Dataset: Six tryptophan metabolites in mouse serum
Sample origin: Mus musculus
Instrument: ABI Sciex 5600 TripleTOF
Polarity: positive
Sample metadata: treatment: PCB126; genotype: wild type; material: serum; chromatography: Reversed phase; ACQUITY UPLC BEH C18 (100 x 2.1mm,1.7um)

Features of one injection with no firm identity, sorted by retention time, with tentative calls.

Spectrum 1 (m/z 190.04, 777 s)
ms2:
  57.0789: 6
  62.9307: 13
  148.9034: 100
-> Likely inorganic or metal-containing ion. A better scan would help confirm this. (p = 0.78)

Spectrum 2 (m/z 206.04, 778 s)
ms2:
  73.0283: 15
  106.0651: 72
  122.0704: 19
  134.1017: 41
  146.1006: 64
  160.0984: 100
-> Likely siloxane background ion. A better scan would help confirm this. (p = 0.93)

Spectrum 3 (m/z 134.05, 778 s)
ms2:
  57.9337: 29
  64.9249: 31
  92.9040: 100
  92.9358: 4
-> Likely inorganic or metal-containing ion. (p = 0.80)

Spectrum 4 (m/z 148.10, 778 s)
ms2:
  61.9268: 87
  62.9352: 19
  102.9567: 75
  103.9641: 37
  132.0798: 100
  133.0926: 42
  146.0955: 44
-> Likely inorganic or metal-containing ion. A better scan would help confirm this. (p = 0.78)

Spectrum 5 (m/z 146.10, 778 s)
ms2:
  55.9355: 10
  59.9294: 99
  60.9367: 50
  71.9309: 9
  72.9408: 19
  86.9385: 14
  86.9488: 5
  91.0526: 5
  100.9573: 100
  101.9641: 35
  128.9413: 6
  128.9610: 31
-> Likely inorganic or metal-containing ion. (p = 0.80)

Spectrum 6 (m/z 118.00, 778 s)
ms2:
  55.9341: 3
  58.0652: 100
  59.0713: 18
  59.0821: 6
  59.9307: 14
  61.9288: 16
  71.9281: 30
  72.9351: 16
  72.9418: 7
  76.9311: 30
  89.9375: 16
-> Likely inorganic or metal-containing ion. A better scan would help confirm this. (p = 0.78)

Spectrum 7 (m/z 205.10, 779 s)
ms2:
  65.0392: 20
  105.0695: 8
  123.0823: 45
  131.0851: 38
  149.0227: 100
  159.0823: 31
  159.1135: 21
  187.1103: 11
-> No confident formula. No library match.

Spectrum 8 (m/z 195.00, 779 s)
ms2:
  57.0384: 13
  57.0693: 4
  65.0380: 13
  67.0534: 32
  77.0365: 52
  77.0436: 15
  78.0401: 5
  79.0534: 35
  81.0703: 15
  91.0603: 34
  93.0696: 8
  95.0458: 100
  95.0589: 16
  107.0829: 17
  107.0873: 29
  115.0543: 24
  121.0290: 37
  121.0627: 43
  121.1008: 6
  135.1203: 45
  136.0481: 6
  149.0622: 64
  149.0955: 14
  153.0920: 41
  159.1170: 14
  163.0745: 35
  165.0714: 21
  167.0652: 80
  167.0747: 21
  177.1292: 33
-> No confident formula. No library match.

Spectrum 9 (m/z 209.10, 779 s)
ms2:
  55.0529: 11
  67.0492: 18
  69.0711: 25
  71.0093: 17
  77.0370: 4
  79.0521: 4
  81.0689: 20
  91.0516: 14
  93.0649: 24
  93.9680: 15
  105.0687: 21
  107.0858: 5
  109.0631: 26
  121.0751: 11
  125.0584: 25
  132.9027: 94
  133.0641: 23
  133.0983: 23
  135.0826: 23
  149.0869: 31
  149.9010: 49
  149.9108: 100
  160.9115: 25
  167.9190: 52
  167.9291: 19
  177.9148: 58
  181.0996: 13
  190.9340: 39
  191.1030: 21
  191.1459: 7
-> Likely inorganic or metal-containing ion. A better scan would help confirm this. (p = 0.78)

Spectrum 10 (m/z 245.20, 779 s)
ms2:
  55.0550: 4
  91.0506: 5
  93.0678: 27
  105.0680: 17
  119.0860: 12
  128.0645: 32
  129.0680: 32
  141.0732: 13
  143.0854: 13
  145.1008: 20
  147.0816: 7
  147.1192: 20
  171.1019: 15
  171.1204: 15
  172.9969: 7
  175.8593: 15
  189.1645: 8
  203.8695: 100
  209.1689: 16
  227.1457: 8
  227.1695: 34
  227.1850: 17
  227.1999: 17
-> Likely inorganic or metal-containing ion. A better scan would help confirm this. (p = 0.78)

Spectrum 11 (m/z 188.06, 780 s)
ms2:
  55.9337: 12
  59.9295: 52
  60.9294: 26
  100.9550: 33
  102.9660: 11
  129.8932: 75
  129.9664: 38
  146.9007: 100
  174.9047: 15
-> Likely inorganic or metal-containing ion. (p = 0.80)

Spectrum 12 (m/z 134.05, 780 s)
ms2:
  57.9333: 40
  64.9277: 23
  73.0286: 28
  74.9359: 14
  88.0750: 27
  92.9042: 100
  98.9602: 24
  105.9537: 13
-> Likely inorganic or metal-containing ion. A better scan would help confirm this. (p = 0.78)

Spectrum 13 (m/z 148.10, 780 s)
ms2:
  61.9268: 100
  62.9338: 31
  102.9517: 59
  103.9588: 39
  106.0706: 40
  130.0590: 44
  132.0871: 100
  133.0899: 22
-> Likely inorganic or metal-containing ion. A better scan would help confirm this. (p = 0.78)

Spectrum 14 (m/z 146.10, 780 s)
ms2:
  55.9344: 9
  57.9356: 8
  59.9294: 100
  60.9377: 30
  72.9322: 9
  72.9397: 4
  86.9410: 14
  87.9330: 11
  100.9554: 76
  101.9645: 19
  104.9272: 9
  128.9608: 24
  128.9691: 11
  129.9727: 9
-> Likely inorganic or metal-containing ion. (p = 0.80)

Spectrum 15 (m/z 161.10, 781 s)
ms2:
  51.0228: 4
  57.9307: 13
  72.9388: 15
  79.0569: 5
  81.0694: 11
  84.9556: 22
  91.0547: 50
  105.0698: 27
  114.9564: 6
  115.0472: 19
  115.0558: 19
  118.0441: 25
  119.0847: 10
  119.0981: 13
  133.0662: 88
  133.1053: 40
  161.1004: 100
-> No confident formula. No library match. The spectrum may be mixed.
